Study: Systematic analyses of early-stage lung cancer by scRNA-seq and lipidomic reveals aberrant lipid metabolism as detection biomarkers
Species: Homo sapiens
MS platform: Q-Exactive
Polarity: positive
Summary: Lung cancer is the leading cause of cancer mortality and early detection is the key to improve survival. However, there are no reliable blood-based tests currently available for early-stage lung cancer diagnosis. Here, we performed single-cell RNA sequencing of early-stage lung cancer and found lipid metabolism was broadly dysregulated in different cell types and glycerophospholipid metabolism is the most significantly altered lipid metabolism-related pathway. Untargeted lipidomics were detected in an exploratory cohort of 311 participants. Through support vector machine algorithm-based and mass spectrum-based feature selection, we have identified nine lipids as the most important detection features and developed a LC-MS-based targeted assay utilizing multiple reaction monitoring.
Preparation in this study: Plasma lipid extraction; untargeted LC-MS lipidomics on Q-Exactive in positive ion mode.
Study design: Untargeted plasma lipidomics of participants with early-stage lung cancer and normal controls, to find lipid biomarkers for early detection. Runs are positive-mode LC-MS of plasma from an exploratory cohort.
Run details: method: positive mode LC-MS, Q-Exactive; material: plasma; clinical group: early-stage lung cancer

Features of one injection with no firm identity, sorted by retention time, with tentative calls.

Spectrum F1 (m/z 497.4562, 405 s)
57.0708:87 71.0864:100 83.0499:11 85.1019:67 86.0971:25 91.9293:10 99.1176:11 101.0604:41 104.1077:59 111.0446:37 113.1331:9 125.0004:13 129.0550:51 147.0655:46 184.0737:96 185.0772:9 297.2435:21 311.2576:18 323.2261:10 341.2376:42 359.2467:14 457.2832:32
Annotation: Fragments with one fitting formula: 113.1331 C8H17+, 104.1077 C5H14NO+, 99.1176 C7H15+, 86.0971 C5H12N+, 85.1019 C6H13+, 71.0864 C5H11+, 57.0708 C4H9+. Commonly read as 104.1077 (choline), though other structures fit. No formula scored well. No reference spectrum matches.

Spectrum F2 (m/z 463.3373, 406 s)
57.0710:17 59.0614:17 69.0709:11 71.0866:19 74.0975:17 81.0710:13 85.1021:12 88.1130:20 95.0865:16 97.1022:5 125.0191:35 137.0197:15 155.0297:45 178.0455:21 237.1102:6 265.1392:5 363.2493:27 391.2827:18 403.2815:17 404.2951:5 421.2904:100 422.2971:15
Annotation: Mass differences fit C3H6 to 421.2904. Fragments with one fitting formula: 97.1022 C7H13+, 95.0865 C7H11+, 88.1130 C5H14N+, 85.1021 C6H13+, 81.0710 C6H9+, 74.0975 C4H12N+, 71.0866 C5H11+, 69.0709 C5H9+, 59.0614 C2H7N2+, 57.0710 C4H9+. No formula scored well. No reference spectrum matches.

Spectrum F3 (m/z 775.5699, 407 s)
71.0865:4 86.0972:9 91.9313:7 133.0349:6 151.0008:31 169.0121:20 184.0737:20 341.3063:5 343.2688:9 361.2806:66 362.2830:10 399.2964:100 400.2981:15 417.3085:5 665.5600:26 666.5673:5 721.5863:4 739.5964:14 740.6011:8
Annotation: Mass differences fit HCl to 739.5964. Fragments with one fitting formula: 86.0972 C5H12N+. No formula scored well. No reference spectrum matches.

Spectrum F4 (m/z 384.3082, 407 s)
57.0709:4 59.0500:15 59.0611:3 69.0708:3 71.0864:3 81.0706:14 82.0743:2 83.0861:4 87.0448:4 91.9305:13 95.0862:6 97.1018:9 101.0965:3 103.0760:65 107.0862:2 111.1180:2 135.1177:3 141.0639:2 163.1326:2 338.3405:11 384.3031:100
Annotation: Fragments with one fitting formula: 135.1177 C10H15+, 97.1018 C7H13+, 95.0862 C7H11+, 87.0448 C4H7O2+, 83.0861 C6H11+, 81.0706 C6H9+, 69.0708 C5H9+, 59.0611 C2H7N2+, 59.0500 C3H7O+, 57.0709 C4H9+. Candidate ion formulas, none certain: C22H42NO4+ 0.20. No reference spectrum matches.

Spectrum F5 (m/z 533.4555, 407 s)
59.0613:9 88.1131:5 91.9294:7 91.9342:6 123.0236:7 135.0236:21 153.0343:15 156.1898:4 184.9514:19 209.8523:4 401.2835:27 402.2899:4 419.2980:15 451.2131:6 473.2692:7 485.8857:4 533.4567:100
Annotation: The ion is C32H62NaO4+. This ion alone may not settle the call.

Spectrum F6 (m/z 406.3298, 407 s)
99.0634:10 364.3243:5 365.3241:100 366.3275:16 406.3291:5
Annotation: Ion formula probably C23H45NNaO3+. This ion alone may not settle the call.

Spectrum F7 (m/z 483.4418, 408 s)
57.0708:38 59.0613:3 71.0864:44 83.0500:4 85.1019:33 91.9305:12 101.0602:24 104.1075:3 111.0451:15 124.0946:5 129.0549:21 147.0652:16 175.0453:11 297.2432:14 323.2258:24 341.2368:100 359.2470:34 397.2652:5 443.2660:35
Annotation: Likely formula C30H58O4 ([M+H]+, ion C30H59O4+). Much of the strong signal is not assigned to this ion.

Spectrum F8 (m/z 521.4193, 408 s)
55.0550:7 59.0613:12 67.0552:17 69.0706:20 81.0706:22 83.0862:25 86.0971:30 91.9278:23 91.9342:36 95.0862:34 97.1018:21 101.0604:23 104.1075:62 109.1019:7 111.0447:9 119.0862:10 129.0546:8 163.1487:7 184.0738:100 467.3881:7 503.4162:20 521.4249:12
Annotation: Fragments with one fitting formula: 163.1487 C12H19+, 119.0862 C9H11+, 109.1019 C8H13+, 104.1075 C5H14NO+, 97.1018 C7H13+, 95.0862 C7H11+, 86.0971 C5H12N+, 83.0862 C6H11+, 81.0706 C6H9+, 69.0706 C5H9+, 67.0552 C5H7+, 59.0613 C2H7N2+, 55.0550 C4H7+. Commonly read as 104.1075 (choline), though other structures fit. No formula scored well. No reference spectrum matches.
